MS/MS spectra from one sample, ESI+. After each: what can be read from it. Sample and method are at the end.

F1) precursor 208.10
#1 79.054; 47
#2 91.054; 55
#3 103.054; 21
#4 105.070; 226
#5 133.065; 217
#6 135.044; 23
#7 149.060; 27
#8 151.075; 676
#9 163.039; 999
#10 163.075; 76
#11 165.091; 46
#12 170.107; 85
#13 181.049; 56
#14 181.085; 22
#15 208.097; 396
Formula: undetermined. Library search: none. tR 148 s.

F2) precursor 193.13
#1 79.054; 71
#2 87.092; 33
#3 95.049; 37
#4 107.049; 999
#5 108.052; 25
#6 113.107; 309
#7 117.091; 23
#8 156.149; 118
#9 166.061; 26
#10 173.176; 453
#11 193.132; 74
Fragments with one fitting formula: 113.107 C6H13N2+. Formula: undetermined. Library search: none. tR 149 s.

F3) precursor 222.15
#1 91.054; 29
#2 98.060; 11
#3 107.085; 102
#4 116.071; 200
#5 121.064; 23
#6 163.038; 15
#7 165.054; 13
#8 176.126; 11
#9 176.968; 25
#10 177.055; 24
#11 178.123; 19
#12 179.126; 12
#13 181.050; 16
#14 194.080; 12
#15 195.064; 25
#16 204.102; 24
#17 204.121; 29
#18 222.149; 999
Fragments with one fitting formula: 121.064 C8H9O+, 116.071 C5H10NO2+, 107.085 C8H11+, 98.060 C5H8NO+, 91.054 C7H7+. Formula: undetermined. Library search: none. tR 149 s.

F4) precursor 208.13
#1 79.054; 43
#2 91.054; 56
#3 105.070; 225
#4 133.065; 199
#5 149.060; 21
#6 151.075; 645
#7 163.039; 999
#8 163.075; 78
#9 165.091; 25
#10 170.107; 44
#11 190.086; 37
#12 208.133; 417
Formula: undetermined. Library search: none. tR 153 s.

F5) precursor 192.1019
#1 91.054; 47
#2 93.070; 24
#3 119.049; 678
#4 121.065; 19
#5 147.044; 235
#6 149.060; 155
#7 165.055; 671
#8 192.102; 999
Fragments with one fitting formula: 91.054 C7H7+. Formula: undetermined. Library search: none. tR 154 s.

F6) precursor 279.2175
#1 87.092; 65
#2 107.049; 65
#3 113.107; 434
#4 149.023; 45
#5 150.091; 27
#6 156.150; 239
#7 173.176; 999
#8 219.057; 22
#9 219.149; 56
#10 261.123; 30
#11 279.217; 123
Fragments with one fitting formula: 173.176 C8H21N4+, 156.150 C8H18N3+, 113.107 C6H13N2+, 87.092 C4H11N2+. Formula: undetermined. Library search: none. tR 154 s.

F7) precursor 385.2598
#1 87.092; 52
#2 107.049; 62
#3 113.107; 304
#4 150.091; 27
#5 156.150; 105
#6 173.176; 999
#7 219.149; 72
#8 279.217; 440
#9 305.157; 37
Fragments with one fitting formula: 173.176 C8H21N4+, 156.150 C8H18N3+, 113.107 C6H13N2+, 107.049 C7H7O+, 87.092 C4H11N2+. Formula: undetermined. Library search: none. tR 155 s.

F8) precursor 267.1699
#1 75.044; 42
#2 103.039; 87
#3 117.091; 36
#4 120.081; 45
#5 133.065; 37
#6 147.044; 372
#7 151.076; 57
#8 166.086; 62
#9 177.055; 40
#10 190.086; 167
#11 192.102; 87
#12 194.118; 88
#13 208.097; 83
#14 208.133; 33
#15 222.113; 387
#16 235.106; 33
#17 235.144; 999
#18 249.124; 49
Fragments with one fitting formula: 166.086 C9H12NO2+, 151.076 C9H11O2+, 103.039 C4H7O3+. Formula: undetermined. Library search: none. tR 158 s.

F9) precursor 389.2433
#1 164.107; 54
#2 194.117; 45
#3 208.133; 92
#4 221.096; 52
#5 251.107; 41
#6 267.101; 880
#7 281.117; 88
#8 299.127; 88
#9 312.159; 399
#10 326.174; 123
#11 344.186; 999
Fragments with one fitting formula: 164.107 C10H14NO+. Formula: undetermined. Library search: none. tR 158 s.

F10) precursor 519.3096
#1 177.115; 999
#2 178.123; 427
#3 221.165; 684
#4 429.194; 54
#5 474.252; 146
Formula: undetermined. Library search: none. tR 160 s.

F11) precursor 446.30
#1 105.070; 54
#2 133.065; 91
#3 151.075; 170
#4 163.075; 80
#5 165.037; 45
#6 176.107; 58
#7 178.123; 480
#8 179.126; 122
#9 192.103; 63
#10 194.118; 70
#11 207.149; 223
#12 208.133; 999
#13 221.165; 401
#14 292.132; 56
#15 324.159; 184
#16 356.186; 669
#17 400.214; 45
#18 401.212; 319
Fragments with one fitting formula: 151.075 C9H11O2+, 105.070 C8H9+. Formula: undetermined. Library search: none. tR 160 s.

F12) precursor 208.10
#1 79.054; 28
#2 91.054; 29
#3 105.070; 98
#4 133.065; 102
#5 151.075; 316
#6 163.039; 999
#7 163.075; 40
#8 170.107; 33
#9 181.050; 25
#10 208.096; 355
Formula: undetermined. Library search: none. tR 161 s.

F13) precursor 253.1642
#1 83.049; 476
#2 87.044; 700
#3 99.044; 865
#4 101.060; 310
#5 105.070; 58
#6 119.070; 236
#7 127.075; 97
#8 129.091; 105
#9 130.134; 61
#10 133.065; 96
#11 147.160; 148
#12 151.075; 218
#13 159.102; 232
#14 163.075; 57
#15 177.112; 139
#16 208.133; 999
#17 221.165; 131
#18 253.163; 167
Fragments with one fitting formula: 147.160 C6H19N4+, 130.134 C6H16N3+, 119.070 C5H11O3+. Formula: undetermined. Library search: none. tR 161 s.

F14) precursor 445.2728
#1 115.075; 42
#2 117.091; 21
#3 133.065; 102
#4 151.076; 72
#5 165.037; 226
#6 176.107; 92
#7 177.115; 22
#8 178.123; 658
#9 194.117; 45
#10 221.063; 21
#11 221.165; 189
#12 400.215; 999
Fragments with one fitting formula: 151.076 C9H11O2+. Formula: undetermined. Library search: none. tR 161 s.

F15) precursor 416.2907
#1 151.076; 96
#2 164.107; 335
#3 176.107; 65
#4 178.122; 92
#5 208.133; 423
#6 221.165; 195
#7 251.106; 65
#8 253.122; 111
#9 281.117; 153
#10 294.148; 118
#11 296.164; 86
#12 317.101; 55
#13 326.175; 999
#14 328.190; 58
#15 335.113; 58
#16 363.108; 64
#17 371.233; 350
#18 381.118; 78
Fragments with one fitting formula: 164.107 C10H14NO+, 151.076 C9H11O2+. Formula: undetermined. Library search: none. tR 163 s.

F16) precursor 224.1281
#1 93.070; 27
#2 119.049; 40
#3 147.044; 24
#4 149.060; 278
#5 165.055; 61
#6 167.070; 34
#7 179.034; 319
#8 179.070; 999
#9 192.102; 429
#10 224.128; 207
Formula: undetermined. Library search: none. tR 164 s.

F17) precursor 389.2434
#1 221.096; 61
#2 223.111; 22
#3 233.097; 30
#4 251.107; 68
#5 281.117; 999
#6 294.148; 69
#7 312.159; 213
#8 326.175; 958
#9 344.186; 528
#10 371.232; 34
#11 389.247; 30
Formula: undetermined. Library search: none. tR 165 s.

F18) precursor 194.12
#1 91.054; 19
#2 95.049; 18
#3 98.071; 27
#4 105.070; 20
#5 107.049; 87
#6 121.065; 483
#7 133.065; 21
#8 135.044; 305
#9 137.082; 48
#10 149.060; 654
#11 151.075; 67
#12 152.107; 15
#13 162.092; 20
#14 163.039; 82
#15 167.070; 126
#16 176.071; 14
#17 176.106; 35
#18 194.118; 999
Formula: undetermined. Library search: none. tR 166 s.

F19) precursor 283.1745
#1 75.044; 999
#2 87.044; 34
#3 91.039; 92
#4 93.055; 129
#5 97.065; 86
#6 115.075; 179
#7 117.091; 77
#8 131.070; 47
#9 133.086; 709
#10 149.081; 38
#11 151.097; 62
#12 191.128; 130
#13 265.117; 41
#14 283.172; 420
Fragments with one fitting formula: 133.086 C6H13O3+, 115.075 C6H11O2+, 93.055 C3H9O3+, 91.039 C3H7O3+, 75.044 C3H7O2+. Possible markers: 133.086 (polyethylene glycol unit). Formula: undetermined. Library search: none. tR 167 s.

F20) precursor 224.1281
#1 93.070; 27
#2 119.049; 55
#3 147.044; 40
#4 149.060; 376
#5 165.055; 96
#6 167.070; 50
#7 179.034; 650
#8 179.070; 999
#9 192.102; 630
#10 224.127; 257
Fragments with one fitting formula: 167.070 C9H11O3+. Formula: undetermined. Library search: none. tR 170 s.

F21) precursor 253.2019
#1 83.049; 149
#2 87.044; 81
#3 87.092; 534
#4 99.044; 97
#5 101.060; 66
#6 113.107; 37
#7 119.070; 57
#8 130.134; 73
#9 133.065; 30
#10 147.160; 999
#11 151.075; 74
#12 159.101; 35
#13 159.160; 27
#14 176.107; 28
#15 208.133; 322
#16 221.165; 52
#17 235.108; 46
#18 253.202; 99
Fragments with one fitting formula: 147.160 C6H19N4+, 130.134 C6H16N3+, 87.092 C4H11N2+. Formula: undetermined. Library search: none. tR 170 s.

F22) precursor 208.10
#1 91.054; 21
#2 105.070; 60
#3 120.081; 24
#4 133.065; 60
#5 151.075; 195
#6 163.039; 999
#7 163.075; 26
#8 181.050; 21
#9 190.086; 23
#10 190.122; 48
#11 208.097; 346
Formula: undetermined. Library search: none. tR 171 s.

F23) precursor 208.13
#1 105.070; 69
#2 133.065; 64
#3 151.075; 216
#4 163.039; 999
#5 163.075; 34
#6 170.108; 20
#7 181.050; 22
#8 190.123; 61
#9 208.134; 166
Formula: undetermined. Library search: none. tR 171 s.

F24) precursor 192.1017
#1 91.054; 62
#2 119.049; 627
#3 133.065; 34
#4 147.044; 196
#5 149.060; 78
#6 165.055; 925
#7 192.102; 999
Fragments with one fitting formula: 91.054 C7H7+. Formula: undetermined. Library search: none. tR 172 s.

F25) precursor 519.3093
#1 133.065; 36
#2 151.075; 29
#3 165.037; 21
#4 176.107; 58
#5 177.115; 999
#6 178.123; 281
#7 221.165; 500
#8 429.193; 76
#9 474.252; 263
Formula: undetermined. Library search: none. tR 172 s.

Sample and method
Source given for the study: environmental samples
Acquired on: Q Exactive
Preparation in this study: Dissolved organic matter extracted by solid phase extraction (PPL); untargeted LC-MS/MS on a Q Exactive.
Run details: extract: solid phase extraction PPL; setting: coral reef incubation experiment; material: coral reef dissolved organic matter (PPL extract)
Data set: Coral reef DOM - REACTOME Hawaii 2017
Tags: Coral, Incubation, Marine DOM
